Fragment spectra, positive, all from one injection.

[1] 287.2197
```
- '69.070' '0.495' [C5H9+]
- '85.065' '0.097' [C5H9O+]
- '95.050' '0.243' [C6H7O+ (loss of C10H24O3)]
- '95.086' '0.202' [C7H11+ (loss of C9H20O4)]
- '99.044' '0.158' [C5H7O2+ (loss of C11H24O2)]
- '105.070' '0.254' [C8H9+ (loss of C8H22O4)]
- '107.049' '0.280' [C7H7O+ (loss of C9H24O3)]
- '107.086' '0.201' [C8H11+ (loss of C8H20O4)]
- '109.101' '0.159' [C8H13+ (loss of C8H18O4)]
- '111.117' '0.381' [C8H15+ (loss of C8H16O4)]
- '119.085' '1.000' [C9H11+ (loss of C7H20O4)]
- '121.101' '0.098' [C9H13+ (loss of C7H18O4)]
- '131.086' '0.094' [C10H11+ (loss of C6H20O4)]
- '135.079' '0.384' [C9H11O+ (loss of C7H20O3)]
- '145.101' '0.178' [C11H13+ (loss of C5H18O4)]
- '147.117' '0.166' [C11H15+ (loss of C5H16O4)]
- '161.132' '0.099'
- '179.107' '0.148'
- '189.128' '0.172' [C13H17O+ (loss of C3H14O3)]
- '205.122' '0.225'
- '207.137' '0.322' [C13H19O2+ (loss of C3H12O2)]
- '209.117' '0.099'
- '217.122' '0.179'
- '225.148' '0.299' [C13H21O3+ (loss of C3H10O)]
- '241.158' '0.703'
- '241.195' '0.154'
- '269.081' '0.589'
- '269.154' '0.175'
```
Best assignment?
Ion C16H31O4+, likely [M+H]+ of C16H30O4; structure open. (p = 0.77). Retention time: 8.1 min.

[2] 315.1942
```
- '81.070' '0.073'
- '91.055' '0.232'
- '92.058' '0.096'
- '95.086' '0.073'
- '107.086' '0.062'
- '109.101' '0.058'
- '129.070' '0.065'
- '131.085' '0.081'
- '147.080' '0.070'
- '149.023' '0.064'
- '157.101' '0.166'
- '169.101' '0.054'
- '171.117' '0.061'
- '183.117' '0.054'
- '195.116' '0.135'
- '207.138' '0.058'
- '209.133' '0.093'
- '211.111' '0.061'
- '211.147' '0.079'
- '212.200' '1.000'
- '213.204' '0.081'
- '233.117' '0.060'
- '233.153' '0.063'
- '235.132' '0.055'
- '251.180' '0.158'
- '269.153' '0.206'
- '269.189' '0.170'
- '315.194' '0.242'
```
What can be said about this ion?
Ion formula probably C20H27O3+. Retention time: 8.1 min.

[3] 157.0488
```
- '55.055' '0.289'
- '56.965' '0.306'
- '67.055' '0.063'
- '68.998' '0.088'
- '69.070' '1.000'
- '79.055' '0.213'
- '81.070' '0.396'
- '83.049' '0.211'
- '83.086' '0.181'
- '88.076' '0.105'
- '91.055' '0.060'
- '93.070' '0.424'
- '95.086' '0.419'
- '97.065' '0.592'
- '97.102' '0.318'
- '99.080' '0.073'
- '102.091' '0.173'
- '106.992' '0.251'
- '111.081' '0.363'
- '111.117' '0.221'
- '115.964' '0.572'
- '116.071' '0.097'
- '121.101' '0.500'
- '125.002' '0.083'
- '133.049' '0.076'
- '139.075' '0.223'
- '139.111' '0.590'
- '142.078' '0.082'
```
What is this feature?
Ion formula probably C7H9O4+. Much of the strong signal is not assigned to this ion. Retention time: 8.0 min.

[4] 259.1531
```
- '55.055' '0.153' [C4H7+]
- '69.034' '1.000' [C4H5O+ (loss of C9H18O4)]
- '69.070' '0.085' [C5H9+ (loss of C8H14O5)]
- '81.070' '0.140' [C6H9+ (loss of C7H14O5)]
- '83.086' '0.494' [C6H11+ (loss of C7H12O5)]
- '93.070' '0.163' [C7H9+ (loss of C6H14O5)]
- '95.086' '0.328' [C7H11+ (loss of C6H12O5)]
- '107.086' '0.151' [C8H11+ (loss of C5H12O5)]
- '109.101' '0.085' [C8H13+ (loss of C5H10O5)]
- '111.080' '0.491' [C7H11O+ (loss of C6H12O4)]
- '119.086' '0.077' [C9H11+ (loss of C4H12O5)]
- '121.101' '0.208' [C9H13+ (loss of C4H10O5)]
- '131.086' '0.153' [C10H11+ (loss of C3H12O5)]
- '139.075' '0.473' [C8H11O2+ (loss of C5H12O3)]
- '139.112' '0.130' [C9H15O+ (loss of C4H8O4)]
- '143.085' '0.071' [C11H11+ (loss of C2H12O5)]
- '157.086' '0.494' [C8H13O3+ (loss of C5H10O2)]
- '171.117' '0.174'
- '175.096' '0.142' [C8H15O4+ (loss of C5H8O)]
- '199.111' '0.432'
- '203.128' '0.149' [C10H19O4+ (loss of C3H4O)]
- '205.123' '0.081' [C13H17O2+ (loss of 3 H2O)]
- '207.138' '0.135'
- '213.127' '0.141'
- '213.164' '0.141'
- '225.149' '0.070'
- '241.060' '0.199'
- '241.158' '0.151'
```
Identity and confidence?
Ion formula probably C13H23O5+. (p = 0.78). Retention time: 8.1 min.

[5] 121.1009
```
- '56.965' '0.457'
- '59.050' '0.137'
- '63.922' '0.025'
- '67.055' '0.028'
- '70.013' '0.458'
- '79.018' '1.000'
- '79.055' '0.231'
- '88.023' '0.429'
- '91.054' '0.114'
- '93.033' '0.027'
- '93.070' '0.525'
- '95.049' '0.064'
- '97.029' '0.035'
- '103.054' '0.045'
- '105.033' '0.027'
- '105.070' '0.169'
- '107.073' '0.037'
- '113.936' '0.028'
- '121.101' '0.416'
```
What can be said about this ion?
The ion is C9H13+. This scan alone may not settle the call. Much of the strong signal is not assigned to this ion. Retention time: 8.0 min.

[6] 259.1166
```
- '55.055' '0.253' [C4H7+]
- '69.034' '1.000' [C4H5O+ (loss of C8H14O5)]
- '79.055' '0.101' [C6H7+ (loss of C6H12O6)]
- '81.070' '0.209' [C6H9+ (loss of C6H10O6)]
- '83.086' '0.712' [C6H11+ (loss of C6H8O6)]
- '93.070' '0.219' [C7H9+ (loss of C5H10O6)]
- '95.086' '0.380' [C7H11+ (loss of C5H8O6)]
- '107.086' '0.201' [C8H11+ (loss of C4H8O6)]
- '111.080' '0.683' [C7H11O+ (loss of C5H8O5)]
- '121.101' '0.113' [C9H13+ (loss of C3H6O6)]
- '122.023' '0.116'
- '139.075' '0.727' [C8H11O2+ (loss of C4H8O4)]
- '145.101' '0.099' [C11H13+ (loss of CH6O6)]
- '157.086' '0.657' [C8H13O3+ (loss of C4H6O3)]
- '157.101' '0.218'
- '163.112' '0.102' [C11H15O+ (loss of CH4O5)]
- '171.080' '0.119'
- '171.117' '0.267'
- '175.096' '0.103' [C8H15O4+ (loss of C4H4O2)]
- '185.096' '0.109'
- '195.138' '0.103'
- '199.111' '0.370'
- '203.129' '0.201'
- '213.128' '0.185'
- '213.164' '0.203'
- '241.061' '0.310'
- '241.123' '0.119'
- '241.158' '0.291'
```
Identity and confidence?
Ion formula probably C12H19O6+. (p = 0.78). Retention time: 8.1 min.

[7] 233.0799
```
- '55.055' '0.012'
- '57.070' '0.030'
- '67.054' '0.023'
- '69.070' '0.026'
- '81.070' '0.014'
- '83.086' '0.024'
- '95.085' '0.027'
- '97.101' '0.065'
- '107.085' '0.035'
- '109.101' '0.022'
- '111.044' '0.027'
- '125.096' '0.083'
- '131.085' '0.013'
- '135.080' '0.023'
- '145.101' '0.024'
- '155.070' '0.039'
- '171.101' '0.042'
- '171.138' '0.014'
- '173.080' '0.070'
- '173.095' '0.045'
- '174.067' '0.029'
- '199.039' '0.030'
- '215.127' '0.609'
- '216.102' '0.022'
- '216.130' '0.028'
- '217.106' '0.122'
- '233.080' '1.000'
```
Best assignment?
Ion formula probably C13H13O4+. This scan alone may not settle the call. Retention time: 8.0 min.

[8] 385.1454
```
- '59.050' '0.152' [C3H7O+]
- '107.086' '0.091' [C8H11+]
- '159.117' '0.082' [C12H15+]
- '167.106' '0.125' [C10H15O2+]
- '195.062' '0.762' [C8H12NaO4+ (loss of C8H14O5)]
- '213.072' '1.000' [C8H14NaO5+ (loss of C8H12O4)]
- '214.076' '0.092'
- '241.157' '0.113'
- '243.174' '0.126'
- '245.153' '0.084'
- '257.189' '0.126'
- '259.168' '0.093'
- '267.173' '0.141'
- '269.189' '0.086'
- '281.098' '0.923' [C12H18NaO6+ (loss of C4H8O3)]
- '282.102' '0.101'
- '285.184' '0.286'
- '286.187' '0.088'
- '287.163' '0.182'
- '287.199' '0.094'
- '291.157' '0.127'
- '299.109' '0.894' [C12H20NaO7+ (loss of C4H6O2)]
- '303.157' '0.102'
- '303.194' '0.126'
- '305.173' '0.098'
- '313.177' '0.142'
- '331.188' '0.138'
- '385.145' '0.877' [C16H26NaO9+ precursor]
```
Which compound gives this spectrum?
Ion formula probably C16H26NaO9+. (p = 0.86). Retention time: 8.1 min.

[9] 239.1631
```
- '59.050' '0.411' [C3H7O+ (loss of C11H16O2)]
- '67.055' '0.089' [C5H7+ (loss of C9H16O3)]
- '81.070' '0.106' [C6H9+ (loss of C8H14O3)]
- '89.060' '0.065'
- '91.054' '0.090' [C7H7+ (loss of C7H16O3)]
- '93.070' '0.056' [C7H9+ (loss of C7H14O3)]
- '95.086' '0.133' [C7H11+ (loss of C7H12O3)]
- '101.060' '0.094' [C5H9O2+ (loss of C9H14O)]
- '103.076' '0.190' [C5H11O2+ (loss of C9H12O)]
- '105.034' '1.000' [C7H5O+ (loss of C7H18O2)]
- '105.070' '0.093' [C8H9+ (loss of C6H14O3)]
- '119.085' '0.190' [C9H11+ (loss of C5H12O3)]
- '123.080' '0.097' [C8H11O+ (loss of C6H12O2)]
- '133.101' '0.118' [C10H13+ (loss of C4H10O3)]
- '137.095' '0.107' [C9H13O+ (loss of C5H10O2)]
- '149.023' '0.244'
- '149.059' '0.095'
- '161.132' '0.099' [C12H17+ (loss of C2H6O3)]
- '163.075' '0.829'
- '175.112' '0.115' [C12H15O+ (loss of C2H8O2)]
- '175.148' '0.121' [C13H19+ (loss of CH2O2 + H2O)]
- '177.054' '0.229'
- '193.121' '0.187' [C12H17O2+ (loss of C2H6O)]
- '193.159' '0.160' [C13H21O+ (loss of CH2O2)]
- '203.142' '0.128' [C14H19O+ (loss of 2 H2O)]
- '221.080' '0.124'
- '221.116' '0.097'
- '221.152' '0.187' [C14H21O2+ (loss of H2O)]
```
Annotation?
Ion C14H23O3+, likely [M+H]+ of C14H22O3; structure open. (p = 0.90). Retention time: 8.0 min.

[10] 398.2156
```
- '59.050' '0.337' [C3H7O+]
- '81.070' '0.091' [C6H9+]
- '97.065' '0.242' [C6H9O+]
- '107.086' '0.226' [C8H11+]
- '121.065' '0.095' [C8H9O+]
- '125.096' '0.118' [C8H13O+]
- '131.070' '0.215' [C6H11O3+]
- '139.076' '0.298' [C8H11O2+]
- '159.117' '0.228' [C12H15+]
- '167.107' '0.095' [C10H15O2+]
- '175.111' '0.095' [C12H15O+]
- '203.107' '0.120' [C13H15O2+ (loss of C7H17NO5)]
- '229.123' '0.105'
- '253.159' '0.304' [C18H21O+ (loss of C2H11NO6)]
- '255.173' '0.490' [C18H23O+ (loss of C2H9NO6)]
- '257.154' '0.094' [C17H21O2+ (loss of C3H11NO5)]
- '271.167' '0.582' [C18H23O2+ (loss of C2H9NO5)]
- '281.153' '0.535' [C19H21O2+ (loss of CH11NO5)]
- '289.178' '0.423' [C18H25O3+ (loss of C2H7NO4)]
- '299.129' '0.100'
- '299.162' '1.000'
- '300.169' '0.229'
- '317.173' '0.812' [C19H25O4+ (loss of CH7NO3)]
- '327.159' '0.403' [C20H23O4+ (loss of H9NO3)]
- '335.183' '0.261' [C19H27O5+ (loss of CH5NO2)]
- '345.168' '0.634' [C20H25O5+ (loss of 2 H2O + NH3)]
- '363.178' '0.926' [C20H27O6+ (loss of H2O + NH3)]
- '364.183' '0.118'
```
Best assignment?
Ion C20H32NO7+, likely [M+NH4]+ of C20H28O7; structure open. (p = 0.97). Retention time: 8.2 min.

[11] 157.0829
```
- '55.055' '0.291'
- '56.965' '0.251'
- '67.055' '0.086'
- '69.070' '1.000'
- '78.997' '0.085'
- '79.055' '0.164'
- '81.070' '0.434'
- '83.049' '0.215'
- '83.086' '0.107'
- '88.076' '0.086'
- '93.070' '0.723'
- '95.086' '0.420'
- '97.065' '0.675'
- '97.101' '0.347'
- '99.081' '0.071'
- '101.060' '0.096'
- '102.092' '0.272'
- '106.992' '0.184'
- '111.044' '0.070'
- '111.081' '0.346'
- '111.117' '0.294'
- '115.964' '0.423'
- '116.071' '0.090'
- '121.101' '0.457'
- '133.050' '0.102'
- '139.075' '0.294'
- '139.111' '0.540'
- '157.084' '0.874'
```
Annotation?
Ion formula probably C6H14NaO3+. This scan alone may not settle the call. Retention time: 8.0 min.

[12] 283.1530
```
- '79.055' '0.169' [C6H7+]
- '81.070' '0.144' [C6H9+]
- '85.065' '0.151' [C5H9O+ (loss of C10H14O4)]
- '93.070' '0.227' [C7H9+ (loss of C8H14O5)]
- '95.086' '0.267' [C7H11+ (loss of C8H12O5)]
- '99.044' '0.119' [C5H7O2+ (loss of C10H16O3)]
- '101.060' '0.186' [C5H9O2+ (loss of C10H14O3)]
- '105.070' '0.271' [C8H9+ (loss of C7H14O5)]
- '107.049' '0.200' [C7H7O+ (loss of C8H16O4)]
- '107.085' '0.213' [C8H11+ (loss of C7H12O5)]
- '119.085' '0.209' [C9H11+ (loss of C6H12O5)]
- '121.101' '0.260' [C9H13+ (loss of C6H10O5)]
- '131.086' '0.115' [C10H11+ (loss of C5H12O5)]
- '135.081' '0.130' [C9H11O+ (loss of C6H12O4)]
- '135.116' '0.551' [C10H15+ (loss of C5H8O5)]
- '145.101' '0.382' [C11H13+ (loss of C4H10O5)]
- '147.080' '0.142' [C10H11O+ (loss of C5H12O4)]
- '163.111' '1.000' [C11H15O+ (loss of C4H8O4)]
- '165.091' '0.122' [C10H13O2+ (loss of C5H10O3)]
- '191.106' '0.276' [C12H15O2+ (loss of C3H8O3)]
- '201.128' '0.131' [C14H17O+ (loss of CH6O4)]
- '209.117' '0.151' [C12H17O3+ (loss of C3H6O2)]
- '219.136' '0.185'
- '227.126' '0.495' [C12H19O4+ (loss of C3H4O)]
- '229.122' '0.173' [C15H17O2+ (loss of 3 H2O)]
- '243.031' '0.117'
- '247.132' '0.172' [C15H19O3+ (loss of 2 H2O)]
- '261.041' '0.402'
```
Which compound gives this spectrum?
Ion formula probably C15H23O5+. (p = 0.78). Retention time: 8.0 min.

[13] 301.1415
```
- '81.070' '0.352' [C6H9+]
- '85.065' '0.163' [C5H9O+]
- '93.070' '0.258' [C7H9+]
- '95.086' '0.371' [C7H11+]
- '107.086' '0.271' [C8H11+ (loss of C10H10O4)]
- '109.101' '0.164' [C8H13+ (loss of C10H8O4)]
- '131.085' '0.169' [C10H11+ (loss of C8H10O4)]
- '135.117' '0.423' [C10H15+ (loss of C8H6O4)]
- '145.064' '1.000' [C10H9O+ (loss of C8H12O3)]
- '145.101' '0.388' [C11H13+ (loss of C7H8O4)]
- '163.111' '0.763' [C11H15O+ (loss of C7H6O3)]
- '181.086' '0.277' [C10H13O3+ (loss of C8H8O)]
- '183.117' '0.162' [C14H15+ (loss of C4H6O4)]
- '191.106' '0.323' [C12H15O2+ (loss of C6H6O2)]
- '197.096' '0.162' [C14H13O+ (loss of C4H8O3)]
- '209.116' '0.320' [C12H17O3+ (loss of C6H4O)]
- '209.133' '0.476' [C16H17+ (loss of C2H4O4)]
- '213.091' '0.169' [C14H13O2+ (loss of C4H8O2)]
- '219.138' '0.399' [C14H19O2+ (loss of C4H2O2)]
- '221.116' '0.560' [C13H17O3+ (loss of C5H4O)]
- '227.128' '0.486'
- '237.127' '0.306' [C17H17O+ (loss of CH2O2 + H2O)]
- '237.147' '0.224'
- '249.148' '0.256'
- '255.138' '0.403' [C17H19O2+ (loss of CH2O2)]
- '255.175' '0.302'
- '283.170' '0.346'
- '301.142' '0.428' [C18H21O4+ precursor]
```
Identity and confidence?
Ion formula probably C18H21O4+. This scan alone may not settle the call. (p = 0.79). Retention time: 8.1 min.

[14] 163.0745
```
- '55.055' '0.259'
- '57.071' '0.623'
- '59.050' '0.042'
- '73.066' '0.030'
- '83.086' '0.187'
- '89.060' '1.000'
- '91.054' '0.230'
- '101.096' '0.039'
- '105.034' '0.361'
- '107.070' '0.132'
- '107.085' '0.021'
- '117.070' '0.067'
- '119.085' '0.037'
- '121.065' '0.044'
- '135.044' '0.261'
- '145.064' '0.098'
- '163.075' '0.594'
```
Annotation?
The ion is C10H11O2+. Retention time: 8.0 min.

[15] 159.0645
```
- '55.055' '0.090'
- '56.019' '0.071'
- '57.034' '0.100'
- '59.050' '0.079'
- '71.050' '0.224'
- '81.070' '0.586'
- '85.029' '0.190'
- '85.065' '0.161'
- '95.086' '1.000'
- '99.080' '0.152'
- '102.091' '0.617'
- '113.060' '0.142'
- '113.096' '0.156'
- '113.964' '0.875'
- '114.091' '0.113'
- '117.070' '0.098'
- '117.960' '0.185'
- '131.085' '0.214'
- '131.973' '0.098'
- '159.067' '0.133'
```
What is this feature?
The ion is C7H11O4+. This scan alone may not settle the call. Retention time: 8.0 min.

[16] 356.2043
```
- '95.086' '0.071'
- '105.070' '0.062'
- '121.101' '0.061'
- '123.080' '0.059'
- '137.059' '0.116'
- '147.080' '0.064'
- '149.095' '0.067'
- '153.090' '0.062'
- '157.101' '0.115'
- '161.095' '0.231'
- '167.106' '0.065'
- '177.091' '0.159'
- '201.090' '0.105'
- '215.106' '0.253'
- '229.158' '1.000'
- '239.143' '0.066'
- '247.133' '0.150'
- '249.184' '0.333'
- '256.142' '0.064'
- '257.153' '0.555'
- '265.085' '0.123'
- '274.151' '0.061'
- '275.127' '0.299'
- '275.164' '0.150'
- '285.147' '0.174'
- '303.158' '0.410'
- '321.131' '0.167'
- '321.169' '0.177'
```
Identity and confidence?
Probably not a sample metabolite as such: calcium adduct ion, CaC12H34N3O6+. (p = 0.50). Retention time: 8.1 min.

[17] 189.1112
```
- '55.055' '0.135' [C4H7+ (loss of C5H10O4)]
- '67.055' '0.099' [C5H7+ (loss of C4H10O4)]
- '69.034' '0.052' [C4H5O+ (loss of C5H12O3)]
- '69.070' '0.068' [C5H9+ (loss of C4H8O4)]
- '79.055' '0.081' [C6H7+ (loss of C3H10O4)]
- '81.070' '0.086' [C6H9+ (loss of C3H8O4)]
- '83.086' '0.176' [C6H11+ (loss of C3H6O4)]
- '93.070' '0.055' [C7H9+ (loss of C2H8O4)]
- '97.101' '0.787' [C7H13+ (loss of C2H4O4)]
- '98.105' '0.037'
- '107.085' '0.214' [C8H11+ (loss of CH6O4)]
- '109.101' '0.048' [C8H13+ (loss of CH4O4)]
- '111.080' '0.032'
- '125.096' '0.783' [C8H13O+ (loss of CH2O2 + H2O)]
- '126.099' '0.046'
- '135.080' '0.082' [C9H11O+ (loss of 3 H2O)]
- '143.106' '0.037'
- '149.023' '1.000'
- '153.090' '0.073' [C9H13O2+ (loss of 2 H2O)]
- '161.096' '0.024'
- '171.101' '0.287' [C9H15O3+ (loss of H2O)]
- '172.105' '0.022'
- '189.112' '0.119' [C9H17O4+ precursor]
```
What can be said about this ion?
[M+H]+ of C9H16O4; best candidate, uncertain: Azelaic acid, O=C(O)CCCCCCCC(=O)O. Likely class: Fatty Acyls. (p = 0.64). Retention time: 8.0 min.
Chance of each structure for C9H16O4 [M+H]+: Azelaic acid, O=C(O)CCCCCCCC(=O)O (0.64); none of these (0.36)

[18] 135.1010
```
- '59.050' '0.032'
- '73.065' '1.000' [C4H9O+ from *CCOCC]
- '79.054' '0.029'
- '89.060' '0.297' [C4H9O2+ (loss of C2H6O)]
- '91.055' '0.029'
- '93.070' '0.023'
- '95.049' '0.079'
- '107.049' '0.030'
- '107.070' '0.026'
- '107.086' '0.037'
- '114.091' '0.029'
- '117.091' '0.020'
- '125.096' '0.030'
- '135.101' '0.030' [C6H15O3+ precursor]
```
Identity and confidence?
[M+H]+ of C6H14O3, probably 2-(2-Ethoxyethoxy)ethanol, CCOCCOCCO. Likely class: Organooxygen compounds. (p = 0.79). Retention time: 8.0 min.
Chance of each structure for C6H14O3 [M+H]+: 2-(2-Ethoxyethoxy)ethanol, CCOCCOCCO (0.79); none of these (0.21)

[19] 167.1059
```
- '59.050' '0.064' [C3H7O+ (loss of C7H8O)]
- '67.055' '0.049' [C5H7+ (loss of C5H8O2)]
- '73.065' '0.173' [C4H9O+ (loss of C6H6O)]
- '79.055' '0.151' [C6H7+ (loss of C4H8O2)]
- '81.070' '0.101' [C6H9+ (loss of C4H6O2)]
- '84.960' '0.682'
- '89.060' '0.145'
- '91.054' '0.042' [C7H7+ (loss of C3H8O2)]
- '93.070' '0.252' [C7H9+ (loss of C3H6O2)]
- '95.086' '0.059' [C7H11+ (loss of C3H4O2)]
- '102.970' '0.046'
- '105.070' '0.076' [C8H9+ (loss of C2H6O2)]
- '107.086' '0.791' [C8H11+ (loss of C2H4O2)]
- '108.089' '0.046'
- '109.065' '0.083' [C7H9O+ (loss of C3H6O)]
- '111.021' '0.124'
- '121.101' '1.000' [C9H13+ (loss of CH2O2)]
- '122.104' '0.064'
- '123.080' '0.057' [C8H11O+ (loss of C2H4O)]
- '125.096' '0.065' [C8H13O+ (loss of C2H2O)]
- '125.986' '0.025'
- '131.086' '0.073' [C10H11+ (loss of 2 H2O)]
- '139.111' '0.056' [C9H15O+ (loss of CO)]
- '149.023' '0.359'
- '149.096' '0.307' [C10H13O+ (loss of H2O)]
- '149.132' '0.048'
- '151.096' '0.095'
- '167.106' '0.433' [C10H15O2+ precursor]
```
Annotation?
Ion C10H15O2+, likely [M+H]+ of C10H14O2; structure open. (p = 0.80). Retention time: 8.2 min.
Chance of each structure for C10H14O2 [M+H]+: C=C(C)C1CC(=O)C2(C)OC2C1 (0.18); Nepetalactone, CC1=COC(=O)C2C(C)CCC12 (0.11); Wine lactone, CC1=CC2OC(=O)C(C)C2CC1 (0.07); none of these (0.64)

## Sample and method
Listed for the study as a whole: Bacteria, Fungi
Acquired on: Q Exactive Plus
Preparation in this study: Swabs preserved in 50% ethanol; HPLC-MS/MS on Q Exactive, XBridge BEH Shield RP18 column, water/acetonitrile with 0.1% formic acid, positive mode, HCD MS2; Compound Discoverer processing.
Setting: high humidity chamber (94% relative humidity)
Material: building material coupon swab
Study: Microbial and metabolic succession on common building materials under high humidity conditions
